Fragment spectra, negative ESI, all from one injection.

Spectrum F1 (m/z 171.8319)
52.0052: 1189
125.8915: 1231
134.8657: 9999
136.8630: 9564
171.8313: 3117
Reads as inorganic or metal-containing ion. A better scan would help confirm this. (p = 0.78) The spectrum may be mixed. Elutes at 3.1 min. CE 77.

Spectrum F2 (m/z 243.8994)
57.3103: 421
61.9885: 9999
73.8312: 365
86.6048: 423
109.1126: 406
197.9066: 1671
Reads as inorganic or metal-containing ion. A better scan would help confirm this. (p = 0.78). Elutes at 3.1 min. CE 77.

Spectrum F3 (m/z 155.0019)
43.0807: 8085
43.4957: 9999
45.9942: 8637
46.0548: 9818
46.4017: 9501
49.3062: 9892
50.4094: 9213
Tentative composition C3H7O5S-. A better scan would help confirm this. Much of the strong signal is not assigned to this ion. Elutes at 3.1 min. CE 77.

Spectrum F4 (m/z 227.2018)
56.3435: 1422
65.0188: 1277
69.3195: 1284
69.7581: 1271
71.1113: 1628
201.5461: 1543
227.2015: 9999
The ion is C14H27O2-. A better scan would help confirm this. Elutes at 3.1 min. CE 77.

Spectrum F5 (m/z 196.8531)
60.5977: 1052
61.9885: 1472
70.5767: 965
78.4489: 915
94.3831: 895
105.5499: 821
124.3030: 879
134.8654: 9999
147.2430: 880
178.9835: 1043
Reads as inorganic or metal-containing ion. (p = 0.80). Elutes at 3.1 min. CE 77.

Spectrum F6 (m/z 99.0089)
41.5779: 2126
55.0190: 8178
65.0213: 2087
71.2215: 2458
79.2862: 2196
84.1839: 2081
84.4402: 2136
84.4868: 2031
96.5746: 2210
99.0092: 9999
C4H3O3-; most likely C4H4O3 as [M-H]-. No structure assigned. Elutes at 3.1 min. CE 77.

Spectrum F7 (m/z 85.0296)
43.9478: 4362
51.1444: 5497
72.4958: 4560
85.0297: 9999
The ion is C4H5O2-. A better scan would help confirm this. Much of the strong signal is not assigned to this ion. Elutes at 3.1 min. CE 77.

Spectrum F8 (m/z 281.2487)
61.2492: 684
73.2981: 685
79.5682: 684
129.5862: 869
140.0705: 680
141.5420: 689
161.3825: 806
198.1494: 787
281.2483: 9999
The ion is C18H33O2-. A better scan would help confirm this. Elutes at 3.2 min. CE 77.

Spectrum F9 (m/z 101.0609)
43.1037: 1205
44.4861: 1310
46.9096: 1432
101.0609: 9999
Tentative composition C5H9O2-. A better scan would help confirm this. Elutes at 3.2 min. CE 77.

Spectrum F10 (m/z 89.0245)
43.0190: 4118 "C2H3O- (CH2O2 lost)"
79.8500: 2524
89.0246: 9999 "C3H5O3- (precursor)"
The ion is C3H5O3-. A better scan would help confirm this. (p = 0.98). Elutes at 3.2 min. CE 77.

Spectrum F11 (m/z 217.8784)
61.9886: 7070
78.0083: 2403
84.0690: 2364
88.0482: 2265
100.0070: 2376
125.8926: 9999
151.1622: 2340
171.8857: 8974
Reads as inorganic or metal-containing ion. (p = 0.80). Elutes at 3.2 min. CE 77.

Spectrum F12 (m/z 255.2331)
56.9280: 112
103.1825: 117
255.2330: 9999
The ion is C16H31O2-. A better scan would help confirm this. Elutes at 3.2 min. CE 77.

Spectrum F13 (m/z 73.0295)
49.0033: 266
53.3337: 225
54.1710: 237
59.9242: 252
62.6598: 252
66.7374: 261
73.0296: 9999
The ion is C3H5O2-. A better scan would help confirm this. Elutes at 3.2 min. CE 77.

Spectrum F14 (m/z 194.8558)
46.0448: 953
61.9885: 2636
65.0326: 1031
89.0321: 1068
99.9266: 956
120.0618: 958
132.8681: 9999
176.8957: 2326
Reads as inorganic or metal-containing ion. (p = 0.80). Elutes at 3.2 min. CE 77.

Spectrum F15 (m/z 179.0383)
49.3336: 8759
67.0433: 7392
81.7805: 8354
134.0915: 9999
Tentative composition C6H11O4S-. This ion alone may not settle the call. Much of the strong signal is not assigned to this ion. Elutes at 3.2 min. CE 77.

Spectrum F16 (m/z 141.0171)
59.0139: 9999 "C2H3O2- (C2H3NaO2 lost)"
Tentative composition C4H6NaO4-. This ion alone may not settle the call. (p = 0.82). Elutes at 3.2 min. CE 77.

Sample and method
Organism: Escherichia coli
MS platform: Thermo Orbitrap Exploris 240
Time: 2 h
Material: bacterial cell pellet
Treatment: untreated growth control
Strain: clinical isolate
Sample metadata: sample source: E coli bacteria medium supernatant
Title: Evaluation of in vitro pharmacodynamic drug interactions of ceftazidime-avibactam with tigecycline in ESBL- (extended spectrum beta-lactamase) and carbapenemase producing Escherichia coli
